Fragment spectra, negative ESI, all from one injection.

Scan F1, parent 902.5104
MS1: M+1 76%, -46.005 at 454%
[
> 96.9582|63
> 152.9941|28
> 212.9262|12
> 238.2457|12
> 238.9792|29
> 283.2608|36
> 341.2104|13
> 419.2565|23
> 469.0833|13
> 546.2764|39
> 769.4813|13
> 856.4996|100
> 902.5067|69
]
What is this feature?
Composition C47H78NNaO12P-; not identified further. Another ion of the same compound would help confirm this. It comes off at 532 s. Collision energy 25.

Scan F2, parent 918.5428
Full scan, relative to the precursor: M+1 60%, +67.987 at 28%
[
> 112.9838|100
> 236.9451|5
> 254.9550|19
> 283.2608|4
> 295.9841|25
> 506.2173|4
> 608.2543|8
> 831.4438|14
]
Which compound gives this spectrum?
Tentative composition C48H82NNaO12P-. Another ion of the same compound would help confirm this. Confidence 0.67. It comes off at 532 s. Collision energy 25.
Annotated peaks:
m/z 112.9838 C2H2NaO4-
m/z 608.2543 C28H44NNaO10P-

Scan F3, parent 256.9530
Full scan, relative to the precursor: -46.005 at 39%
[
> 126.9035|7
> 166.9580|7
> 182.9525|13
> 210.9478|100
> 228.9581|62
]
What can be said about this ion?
Reads as inorganic or metal-containing ion. Confidence 0.80. It comes off at 534 s. Collision energy 25.

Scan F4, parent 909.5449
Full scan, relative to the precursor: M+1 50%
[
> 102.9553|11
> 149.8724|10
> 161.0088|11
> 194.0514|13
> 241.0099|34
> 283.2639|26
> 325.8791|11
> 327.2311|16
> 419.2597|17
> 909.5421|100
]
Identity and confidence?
Likely formula C49H83O13P ([M-H]-, ion C49H82O13P-). It comes off at 534 s. Collision energy 25.

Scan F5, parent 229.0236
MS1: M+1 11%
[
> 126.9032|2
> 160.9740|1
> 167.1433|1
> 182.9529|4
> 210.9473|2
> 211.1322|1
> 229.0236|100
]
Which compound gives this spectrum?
Reads as inorganic or metal-containing ion. Confidence 0.80. It comes off at 536 s. Collision energy 25.

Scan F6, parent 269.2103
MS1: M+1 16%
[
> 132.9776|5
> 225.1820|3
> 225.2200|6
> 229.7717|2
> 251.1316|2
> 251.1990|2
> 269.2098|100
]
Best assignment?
Tentative composition C16H29O3-. It comes off at 537 s. Collision energy 25.

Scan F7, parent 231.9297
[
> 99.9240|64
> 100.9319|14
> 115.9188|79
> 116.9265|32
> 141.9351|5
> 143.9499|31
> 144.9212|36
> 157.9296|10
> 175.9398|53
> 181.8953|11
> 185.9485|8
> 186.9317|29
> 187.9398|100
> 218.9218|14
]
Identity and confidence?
Reads as inorganic or metal-containing ion. Confidence 0.80. It comes off at 537 s. Collision energy 25.

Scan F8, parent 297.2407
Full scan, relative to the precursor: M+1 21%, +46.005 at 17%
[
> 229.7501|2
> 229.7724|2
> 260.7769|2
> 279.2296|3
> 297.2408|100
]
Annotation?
Composition C18H33O3-; not identified further. This scan alone may not settle the call. It comes off at 539 s. Collision energy 25.

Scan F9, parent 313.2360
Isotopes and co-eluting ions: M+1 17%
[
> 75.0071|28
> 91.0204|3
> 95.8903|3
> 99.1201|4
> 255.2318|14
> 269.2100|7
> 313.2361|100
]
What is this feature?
Likely formula C18H34O4 ([M-H]-, ion C18H33O4-). It comes off at 540 s. Collision energy 25.

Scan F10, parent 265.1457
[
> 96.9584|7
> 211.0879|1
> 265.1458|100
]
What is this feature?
Likely formula C12H26O4S ([M-H]-, ion C12H25O4S-). Class: Organic sulfuric acids and derivatives. This scan alone may not settle the call. Confidence 0.82. It comes off at 540 s. Collision energy 25.
Annotated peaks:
m/z 96.9584 HO4S- (loss of C12H24)
m/z 265.1458 C12H25O4S- precursor
Chance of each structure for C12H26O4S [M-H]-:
Dodecyl sulfate, CCCCCCCCCCCCOS(=O)(=O)O (28%)
dodecan-5-yl hydrogen sulfate, CCCCCCCC(CCCC)OS(=O)(=O)O (3%)
dodecan-4-yl hydrogen sulfate, CCCCCCCCC(CCC)OS(=O)(=O)O (3%)
2-butyloctyl hydrogen sulfate, CCCCCCC(CCCC)COS(=O)(=O)O (3%)
something else (63%)

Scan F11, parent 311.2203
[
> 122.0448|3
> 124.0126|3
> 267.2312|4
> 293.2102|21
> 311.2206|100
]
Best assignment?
Likely formula C18H32O4 ([M-H]-, ion C18H31O4-). Confidence 0.72. It comes off at 540 s. Collision energy 25.
Annotated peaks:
m/z 267.2312 C17H31O2- (loss of CO2)
m/z 293.2102 C18H29O3- (loss of H2O)
m/z 311.2206 C18H31O4- precursor

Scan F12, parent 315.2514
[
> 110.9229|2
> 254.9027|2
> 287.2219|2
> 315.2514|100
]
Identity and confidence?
Tentative composition C18H35O4-. This scan alone may not settle the call. It comes off at 543 s. Collision energy 25.

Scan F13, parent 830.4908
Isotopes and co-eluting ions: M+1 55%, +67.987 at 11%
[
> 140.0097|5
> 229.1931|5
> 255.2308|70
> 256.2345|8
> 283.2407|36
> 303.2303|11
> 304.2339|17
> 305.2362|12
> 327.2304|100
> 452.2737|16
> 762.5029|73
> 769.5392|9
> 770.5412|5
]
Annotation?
Likely the lipid PE 38:6 (C43H74NO8P, [M-H+HCOONa]-). Another ion of the same compound would help confirm this. Confidence 0.89. It comes off at 544 s. Collision energy 25.
Annotated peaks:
m/z 255.2308 C16H31O2-
m/z 283.2407 C21H31-
m/z 303.2303 C20H31O2-
m/z 327.2304 C22H31O2-
m/z 762.5029 C43H73NO8P- (loss of CHNaO2)

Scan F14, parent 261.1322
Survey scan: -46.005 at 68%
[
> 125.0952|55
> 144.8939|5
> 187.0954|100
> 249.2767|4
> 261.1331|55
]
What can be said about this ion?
Composition C12H21O6-; not identified further. This scan alone may not settle the call. Confidence 0.93. It comes off at 545 s. Collision energy 25.
Annotated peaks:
m/z 125.0952 C8H13O- (loss of C4H8O5)
m/z 187.0954 C9H15O4- (loss of C3H6O2)
m/z 261.1331 C12H21O6- precursor

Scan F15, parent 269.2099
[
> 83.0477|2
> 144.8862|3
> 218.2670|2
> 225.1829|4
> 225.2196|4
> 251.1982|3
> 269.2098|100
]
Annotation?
Composition C16H29O3-; not identified further. This scan alone may not settle the call. It comes off at 546 s. Collision energy 25.

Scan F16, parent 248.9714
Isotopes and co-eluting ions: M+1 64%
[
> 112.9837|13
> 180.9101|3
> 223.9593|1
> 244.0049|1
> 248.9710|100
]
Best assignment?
Reads as inorganic or metal-containing ion. Confidence 0.65. It comes off at 547 s. Collision energy 25.

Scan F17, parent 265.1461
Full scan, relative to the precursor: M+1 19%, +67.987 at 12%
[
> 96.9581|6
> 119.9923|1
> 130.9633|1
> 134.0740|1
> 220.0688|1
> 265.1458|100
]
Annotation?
Tentative composition C12H25O4S-. It comes off at 547 s. Collision energy 25.

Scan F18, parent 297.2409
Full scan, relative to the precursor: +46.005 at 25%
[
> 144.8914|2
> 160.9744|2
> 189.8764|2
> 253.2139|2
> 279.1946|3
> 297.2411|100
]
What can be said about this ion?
Tentative composition C18H33O3-. This scan alone may not settle the call. It comes off at 548 s. Collision energy 25.

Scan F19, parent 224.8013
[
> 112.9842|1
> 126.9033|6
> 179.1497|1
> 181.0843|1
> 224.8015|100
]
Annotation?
Reads as inorganic or metal-containing ion. Confidence 0.65. It comes off at 548 s. Collision energy 25.

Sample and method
Sample origin: Mus musculus
MS platform: Thermo Q Exactive Plus Orbitrap
Genotype: LBP overexpression knock-in (LBP KI/KI)
Material: liver
Treatment: normal diet
Method: negative mode, reversed phase C18
Time: 16 weeks
This injection: chromatography: Reversed phase; ACQUITY UPLC CSH C18 (100 x 2.1mm,1.7um)
Data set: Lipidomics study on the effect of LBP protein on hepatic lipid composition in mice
